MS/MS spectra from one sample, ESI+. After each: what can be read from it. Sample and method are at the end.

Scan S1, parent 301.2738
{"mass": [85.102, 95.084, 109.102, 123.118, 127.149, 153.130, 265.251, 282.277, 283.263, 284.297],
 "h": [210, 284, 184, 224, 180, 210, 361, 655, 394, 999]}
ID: The ion is C18H37O3+. Some main peaks are unassigned, so the spectrum may be mixed. Retention time: 6.4 min.

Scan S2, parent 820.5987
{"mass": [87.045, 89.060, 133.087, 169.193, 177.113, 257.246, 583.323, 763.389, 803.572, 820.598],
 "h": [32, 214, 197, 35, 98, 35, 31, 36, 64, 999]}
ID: Likely formula C40H82O15 ([M+NH4]+, ion C40H86NO15+). This scan alone may not settle the call. Retention time: 6.5 min.
Annotated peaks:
- 89.060: C4H9O2+
- 133.087: C6H13O3+
- 803.572: C40H83O15+ loss of NH3
- 820.598: C40H86NO15+ precursor
Possible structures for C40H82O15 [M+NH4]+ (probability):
- CCCCCCCCCCCCOCCOCCOCCOCCOCCOCCOCCOCCOCCOCCOCCOCCOCCOCCO: 0.24
- CCCCCCOCCOCCOCCOCCOCCOCCOCCOCCOCCOCCOCCOCCOCCOCCOCCCCCC: 0.10
- not listed: 0.66

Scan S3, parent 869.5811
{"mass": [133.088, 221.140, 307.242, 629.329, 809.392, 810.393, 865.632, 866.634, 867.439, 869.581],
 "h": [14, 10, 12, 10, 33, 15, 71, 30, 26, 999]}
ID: Tentative composition C42H86NaO16+. Another ion of the same compound would help confirm this. Retention time: 6.5 min.

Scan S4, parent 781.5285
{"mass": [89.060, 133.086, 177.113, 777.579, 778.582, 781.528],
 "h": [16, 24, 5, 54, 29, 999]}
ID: Tentative composition C38H78NaO14+. Another ion of the same compound would help confirm this. Retention time: 6.5 min.

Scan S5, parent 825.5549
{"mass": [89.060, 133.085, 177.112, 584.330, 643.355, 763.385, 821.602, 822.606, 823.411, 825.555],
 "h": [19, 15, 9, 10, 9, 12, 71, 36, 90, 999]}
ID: Tentative composition C40H82NaO15+. Another ion of the same compound would help confirm this. Retention time: 6.5 min.

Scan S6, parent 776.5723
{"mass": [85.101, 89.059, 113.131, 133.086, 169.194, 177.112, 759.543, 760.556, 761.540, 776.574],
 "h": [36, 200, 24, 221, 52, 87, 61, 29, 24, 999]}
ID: [M+NH4]+ of C38H78O14; a weak lead is CCCCCCCCCCCCOCCOCCOCCOCCOCCOCCOCCOCCOCCOCCOCCOCCOCCO or something close to it. This scan alone may not settle the call. Retention time: 6.5 min.
Annotated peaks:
- 85.101: C6H13+
- 89.059: C4H9O2+
- 133.086: C6H13O3+
- 169.194: C12H25+
- 177.112: C8H17O4+
- 759.543: C38H79O14+ loss of NH3
- 776.574: C38H82NO14+ precursor
Possible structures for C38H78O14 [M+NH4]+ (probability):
- CCCCCCCCCCCCOCCOCCOCCOCCOCCOCCOCCOCCOCCOCCOCCOCCOCCO: 0.65
- not listed: 0.35

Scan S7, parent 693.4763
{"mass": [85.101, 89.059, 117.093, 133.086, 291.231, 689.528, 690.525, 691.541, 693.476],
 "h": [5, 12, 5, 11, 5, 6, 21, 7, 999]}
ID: Tentative composition C36H69O12+. This scan alone may not settle the call. Retention time: 6.5 min.

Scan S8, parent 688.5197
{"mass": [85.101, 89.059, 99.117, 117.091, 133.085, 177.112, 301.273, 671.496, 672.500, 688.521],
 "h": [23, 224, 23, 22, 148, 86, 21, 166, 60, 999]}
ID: Likely formula C34H70O12 ([M+NH4]+, ion C34H74NO12+). Class: Organooxygen compounds. Retention time: 6.5 min.
Annotated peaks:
- 85.101: C6H13+
- 89.059: C4H9O2+
- 99.117: C7H15+
- 117.091: C6H13O2+
- 133.085: C6H13O3+
- 177.112: C8H17O4+
- 301.273: C18H37O3+
- 688.521: C34H74NO12+ precursor
Possible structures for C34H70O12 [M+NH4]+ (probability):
- CCCCCCCCCCCCOCCOCCOCCOCCOCCOCCOCCOCCOCCOCCOCCO: 0.48
- not listed: 0.52

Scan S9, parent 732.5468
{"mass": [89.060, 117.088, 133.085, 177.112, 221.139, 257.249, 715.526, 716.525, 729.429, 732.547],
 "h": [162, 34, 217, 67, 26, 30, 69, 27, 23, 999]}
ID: [M+NH4]+ of C36H74O13; a weak lead is CCCCCCCCCCCCOCCOCCOCCOCCOCCOCCOCCOCCOCCOCCOCCOCCO or something close to it. This scan alone may not settle the call. Retention time: 6.5 min.
Annotated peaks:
- 89.060: C4H9O2+
- 133.085: C6H13O3+
- 177.112: C8H17O4+
- 221.139: C10H21O5+
- 732.547: C36H78NO13+ precursor
Possible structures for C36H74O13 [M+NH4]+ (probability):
- CCCCCCCCCCCCOCCOCCOCCOCCOCCOCCOCCOCCOCCOCCOCCOCCO: 0.31
- CCCCCCCOCCOCCOCCOCCOCCOCCOCCOCCOCCOCCOCCOCCOCCCCC: 0.03
- CCCCCCOCCOCCOCCOCCOCCOCCOCCOCCOCCOCCOCCOCCOCCCCCC: 0.03
- not listed: 0.63

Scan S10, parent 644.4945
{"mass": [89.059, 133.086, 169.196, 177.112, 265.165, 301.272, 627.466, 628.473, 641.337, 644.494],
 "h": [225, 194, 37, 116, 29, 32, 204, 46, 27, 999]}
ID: [M+NH4]+ of C32H66O11; a weak lead is CCCCCCCCCCCCOCCOCCOCCOCCOCCOCCOCCOCCOCCOCCO or something close to it. Class: Organooxygen compounds. Retention time: 6.5 min.
Annotated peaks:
- 89.059: C4H9O2+
- 133.086: C6H13O3+
- 177.112: C8H17O4+
- 627.466: C32H67O11+ loss of NH3
- 644.494: C32H70NO11+ precursor
Possible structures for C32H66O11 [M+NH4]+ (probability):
- CCCCCCCCCCCCOCCOCCOCCOCCOCCOCCOCCOCCOCCOCCO: 0.51
- not listed: 0.49

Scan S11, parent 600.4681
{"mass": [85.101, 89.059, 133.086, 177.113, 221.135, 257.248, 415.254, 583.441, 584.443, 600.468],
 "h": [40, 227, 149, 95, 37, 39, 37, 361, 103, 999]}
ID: [M+NH4]+ of C30H62O10; a weak lead is Polidocanol, CCCCCCCCCCCCOCCOCCOCCOCCOCCOCCOCCOCCOCCO or something close to it. Class: Organooxygen compounds. Retention time: 6.6 min.
Annotated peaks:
- 85.101: C6H13+
- 89.059: C4H9O2+
- 133.086: C6H13O3+
- 257.248: C16H33O2+
- 415.254: C18H39O10+ loss of C12H27N
- 583.441: C30H63O10+ loss of NH3
- 600.468: C30H66NO10+ precursor
Possible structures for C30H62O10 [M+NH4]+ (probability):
- Polidocanol, CCCCCCCCCCCCOCCOCCOCCOCCOCCOCCOCCOCCOCCO: 0.56
- not listed: 0.44

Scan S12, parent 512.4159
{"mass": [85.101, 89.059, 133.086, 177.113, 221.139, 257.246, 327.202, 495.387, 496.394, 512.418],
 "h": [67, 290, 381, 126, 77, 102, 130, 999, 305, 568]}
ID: [M+NH4]+ of C26H54O8; a weak lead is Dodecylheptaglycol, CCCCCCCCCCCCOCCOCCOCCOCCOCCOCCOCCO or something close to it. Class: Organooxygen compounds. Retention time: 6.6 min.
Annotated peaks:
- 85.101: C6H13+
- 89.059: C4H9O2+
- 133.086: C6H13O3+
- 221.139: C10H21O5+
- 257.246: C16H33O2+
- 327.202: C14H31O8+ loss of C12H27N
- 495.387: C26H55O8+ loss of NH3
- 512.418: C26H58NO8+ precursor
Possible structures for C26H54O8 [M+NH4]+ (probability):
- Dodecylheptaglycol, CCCCCCCCCCCCOCCOCCOCCOCCOCCOCCOCCO: 0.69
- not listed: 0.31

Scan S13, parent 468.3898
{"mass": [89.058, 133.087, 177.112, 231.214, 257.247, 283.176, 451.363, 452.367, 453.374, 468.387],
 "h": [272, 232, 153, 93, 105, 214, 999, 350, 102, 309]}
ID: Likely formula C24H50O7 ([M+NH4]+, ion C24H54NO7+). This scan alone may not settle the call. Retention time: 6.6 min.
Annotated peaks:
- 257.247: C16H33O2+
- 451.363: C24H51O7+ loss of NH3
- 468.387: C24H54NO7+ precursor
Possible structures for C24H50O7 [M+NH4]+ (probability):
- Hexaethylene glycol monododecyl ether, CCCCCCCCCCCCOCCOCCOCCOCCOCCOCCO: 0.24
- not listed: 0.76

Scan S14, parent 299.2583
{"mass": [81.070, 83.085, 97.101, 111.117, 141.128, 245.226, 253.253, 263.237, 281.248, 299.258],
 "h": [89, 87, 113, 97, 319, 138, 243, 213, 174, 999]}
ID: Likely formula C18H34O3 ([M+H]+, ion C18H35O3+). Class: Fatty Acyls. Retention time: 6.6 min.
Annotated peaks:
- 81.070: C6H9+
- 83.085: C6H11+
- 97.101: C7H13+
- 111.117: C8H15+ loss of C10H20O3
- 141.128: C9H17O+ loss of C9H18O2
- 245.226: C18H29+ loss of 3 H2O
- 263.237: C18H31O+ loss of 2 H2O
- 299.258: C18H35O3+ precursor
Possible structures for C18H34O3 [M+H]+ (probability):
- 10-Oxooctadecanoic acid, CCCCCCCCC(=O)CCCCCCCCC(=O)O: 0.26
- FA 18:1+1O, CCCCCCCCC1OC1CCCCCCCC(=O)O: 0.05
- not listed: 0.69

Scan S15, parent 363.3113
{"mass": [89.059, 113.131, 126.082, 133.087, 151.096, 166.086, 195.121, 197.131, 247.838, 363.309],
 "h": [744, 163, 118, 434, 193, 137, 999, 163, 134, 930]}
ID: Tentative composition C20H43O5+. Class: Organooxygen compounds. Retention time: 6.6 min.
Annotated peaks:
- 151.096: C6H15O4+
- 195.121: C8H19O5+ loss of C12H24
- 363.309: C20H43O5+ precursor
Possible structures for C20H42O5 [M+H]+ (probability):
- 3,6,9,12-Tetraoxatetracosan-1-ol, CCCCCCCCCCCCOCCOCCOCCOCCO: 0.23
- 2-[2-[2-[2-(3-methylundecoxy)ethoxy]ethoxy]ethoxy]ethanol, CCCCCCCCC(C)CCOCCOCCOCCOCCO: 0.03
- not listed: 0.74

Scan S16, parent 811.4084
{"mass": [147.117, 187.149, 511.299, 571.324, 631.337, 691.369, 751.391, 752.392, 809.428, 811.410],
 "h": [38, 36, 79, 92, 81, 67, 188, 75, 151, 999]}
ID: Tentative composition C39H64NaO16+. This scan alone may not settle the call. Retention time: 6.7 min.

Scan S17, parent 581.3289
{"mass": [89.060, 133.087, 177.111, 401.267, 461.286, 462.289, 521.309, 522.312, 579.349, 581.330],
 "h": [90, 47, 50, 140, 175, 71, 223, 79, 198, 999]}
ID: Tentative composition C29H50NaO10+. Retention time: 6.7 min.
Annotated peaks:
- 89.060: C4H9O2+
- 177.111: C8H17O4+
- 401.267: C23H38NaO4+ loss of C6H12O6
- 461.286: C25H42NaO6+ loss of C4H8O4
- 521.309: C27H46NaO8+ loss of C2H4O2
- 581.330: C29H50NaO10+ precursor

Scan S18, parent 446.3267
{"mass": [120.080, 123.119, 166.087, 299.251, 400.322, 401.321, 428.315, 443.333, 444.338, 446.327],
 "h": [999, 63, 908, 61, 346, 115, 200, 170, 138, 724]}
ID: Tentative composition C27H44NO4+. This scan alone may not settle the call. Retention time: 6.7 min.

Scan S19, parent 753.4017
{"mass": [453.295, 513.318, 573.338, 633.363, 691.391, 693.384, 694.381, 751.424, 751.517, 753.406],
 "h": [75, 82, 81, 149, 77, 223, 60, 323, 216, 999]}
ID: Precursor loses C6H12O6 to 573.338. Retention time: 6.7 min.

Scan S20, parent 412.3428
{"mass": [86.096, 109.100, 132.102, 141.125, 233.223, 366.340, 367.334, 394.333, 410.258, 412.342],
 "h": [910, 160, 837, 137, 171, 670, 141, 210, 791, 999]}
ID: The ion is C24H46NO4+. This scan alone may not settle the call. Retention time: 6.7 min.

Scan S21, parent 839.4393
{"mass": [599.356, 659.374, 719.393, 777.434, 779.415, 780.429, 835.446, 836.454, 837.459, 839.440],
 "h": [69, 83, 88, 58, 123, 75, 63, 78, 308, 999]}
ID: Tentative composition C41H68NaO16+. This scan alone may not settle the call. Retention time: 6.7 min.

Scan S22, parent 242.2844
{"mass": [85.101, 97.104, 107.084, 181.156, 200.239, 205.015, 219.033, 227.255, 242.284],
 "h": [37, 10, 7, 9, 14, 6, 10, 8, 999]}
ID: The ion is C16H36N+. Retention time: 6.7 min.

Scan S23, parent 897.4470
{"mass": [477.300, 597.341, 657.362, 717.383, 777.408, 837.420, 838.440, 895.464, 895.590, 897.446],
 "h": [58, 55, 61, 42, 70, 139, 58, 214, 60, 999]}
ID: Tentative composition C43H70NaO18+. This scan alone may not settle the call. Retention time: 6.7 min.

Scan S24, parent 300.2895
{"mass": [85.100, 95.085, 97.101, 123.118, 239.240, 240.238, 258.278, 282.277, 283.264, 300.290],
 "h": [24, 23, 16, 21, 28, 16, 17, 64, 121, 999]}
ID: The ion is C18H38NO2+. This scan alone may not settle the call. Retention time: 6.7 min.

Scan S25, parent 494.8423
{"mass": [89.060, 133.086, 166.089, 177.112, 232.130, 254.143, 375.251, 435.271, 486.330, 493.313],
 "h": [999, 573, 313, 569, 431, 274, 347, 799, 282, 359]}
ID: Low-mass fragments fit 133.086 C6H13O3+, 89.060 C4H9O2+. Often a marker: 133.086 (polyethylene glycol unit), 89.060 (polyethylene glycol unit); isomers are possible. Retention time: 6.7 min.

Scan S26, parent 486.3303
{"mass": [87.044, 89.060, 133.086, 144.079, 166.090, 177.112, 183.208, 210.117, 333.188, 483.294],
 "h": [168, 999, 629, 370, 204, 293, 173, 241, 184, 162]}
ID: Tentative composition C26H45N3NaO4+. Retention time: 6.7 min.
Annotated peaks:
- 87.044: C4H7O2+
- 144.079: C8H11NNa+

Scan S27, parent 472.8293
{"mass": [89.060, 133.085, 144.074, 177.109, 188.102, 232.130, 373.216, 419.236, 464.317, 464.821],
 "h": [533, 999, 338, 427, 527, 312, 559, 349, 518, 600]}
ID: Low-mass fragments fit 89.060 C4H9O2+. Often a marker: 89.060 (polyethylene glycol unit); isomers are possible. Retention time: 6.8 min.

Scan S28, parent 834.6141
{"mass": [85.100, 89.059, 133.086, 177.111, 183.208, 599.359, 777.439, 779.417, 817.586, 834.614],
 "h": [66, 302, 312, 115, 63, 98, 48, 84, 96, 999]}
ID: Likely formula C41H84O15 ([M+NH4]+, ion C41H88NO15+). This scan alone may not settle the call. Retention time: 6.8 min.
Annotated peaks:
- 85.100: C6H13+
- 89.059: C4H9O2+
- 133.086: C6H13O3+
- 177.111: C8H17O4+
- 817.586: C41H85O15+ loss of NH3
- 834.614: C41H88NO15+ precursor
Possible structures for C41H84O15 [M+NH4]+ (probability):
- CCCCCCCCCCCCCOCCOCCOCCOCCOCCOCCOCCOCCOCCOCCOCCOCCOCCOCCO: 0.30
- not listed: 0.70

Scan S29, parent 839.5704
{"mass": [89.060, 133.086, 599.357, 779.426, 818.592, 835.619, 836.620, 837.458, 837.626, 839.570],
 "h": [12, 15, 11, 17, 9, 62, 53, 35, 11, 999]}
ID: Tentative composition C41H84NaO15+. Another ion of the same compound would help confirm this. Retention time: 6.8 min.

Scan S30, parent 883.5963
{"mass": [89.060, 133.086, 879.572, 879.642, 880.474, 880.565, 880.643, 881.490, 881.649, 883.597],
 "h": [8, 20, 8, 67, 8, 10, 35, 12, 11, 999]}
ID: Tentative composition C43H88NaO16+. Another ion of the same compound would help confirm this. Retention time: 6.8 min.

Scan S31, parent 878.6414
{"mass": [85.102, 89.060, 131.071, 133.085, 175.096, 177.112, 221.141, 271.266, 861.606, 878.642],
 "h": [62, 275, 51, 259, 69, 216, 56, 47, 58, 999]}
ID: Tentative composition C43H92NO16+. Retention time: 6.8 min.
Annotated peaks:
- 85.102: C6H13+
- 89.060: C4H9O2+
- 133.085: C6H13O3+
- 175.096: C8H15O4+
- 177.112: C8H17O4+
- 221.141: C13H19NO2+•
- 878.642: C43H92NO16+ precursor

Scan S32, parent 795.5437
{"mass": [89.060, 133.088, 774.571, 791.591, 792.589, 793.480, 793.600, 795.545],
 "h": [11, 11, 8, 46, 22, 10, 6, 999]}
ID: The ion is C39H80NaO14+. Another ion of the same compound would help confirm this. Retention time: 6.8 min.

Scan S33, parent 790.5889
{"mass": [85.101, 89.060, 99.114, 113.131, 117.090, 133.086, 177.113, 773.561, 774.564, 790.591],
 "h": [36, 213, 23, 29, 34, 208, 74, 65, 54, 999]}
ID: Likely formula C39H80O14 ([M+NH4]+, ion C39H84NO14+). Class: Organooxygen compounds. Retention time: 6.8 min.
Annotated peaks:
- 85.101: C6H13+
- 89.060: C4H9O2+
- 113.131: C8H17+
- 133.086: C6H13O3+
- 773.561: C39H81O14+ loss of NH3
- 790.591: C39H84NO14+ precursor
Possible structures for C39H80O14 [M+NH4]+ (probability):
- CCCCCCCCCCCCCOCCOCCOCCOCCOCCOCCOCCOCCOCCOCCOCCOCCOCCO: 0.37
- CC(C)CCCCCCCCCCOCCOCCOCCOCCOCCOCCOCCOCCOCCOCCOCCOCCOCCO: 0.06
- not listed: 0.57

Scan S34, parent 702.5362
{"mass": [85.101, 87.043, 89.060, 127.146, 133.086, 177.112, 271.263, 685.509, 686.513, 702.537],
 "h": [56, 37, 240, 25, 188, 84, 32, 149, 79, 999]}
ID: [M+NH4]+ of C35H72O12; a weak lead is CCCCCCCCCCCCCOCCOCCOCCOCCOCCOCCOCCOCCOCCOCCOCCO or something close to it. Class: Organooxygen compounds. Retention time: 6.8 min.
Annotated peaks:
- 85.101: C6H13+
- 89.060: C4H9O2+
- 133.086: C6H13O3+
- 177.112: C8H17O4+
- 271.263: C17H35O2+
- 685.509: C35H73O12+ loss of NH3
- 702.537: C35H76NO12+ precursor
Possible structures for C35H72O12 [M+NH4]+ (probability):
- CCCCCCCCCCCCCOCCOCCOCCOCCOCCOCCOCCOCCOCCOCCOCCO: 0.41
- CC(C)CCCCCCCCCCOCCOCCOCCOCCOCCOCCOCCOCCOCCOCCOCCO: 0.07
- not listed: 0.52

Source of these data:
Organism: Homo sapiens
Instrument: maXis impact HD
Material: stool (fecal swab)
Method: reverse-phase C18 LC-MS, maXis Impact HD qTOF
Extract: 90% ethanol-water
Dataset: American Gut Phase 1 - Metabolomics
Keywords: human, stool, fecal, metabolome
Repository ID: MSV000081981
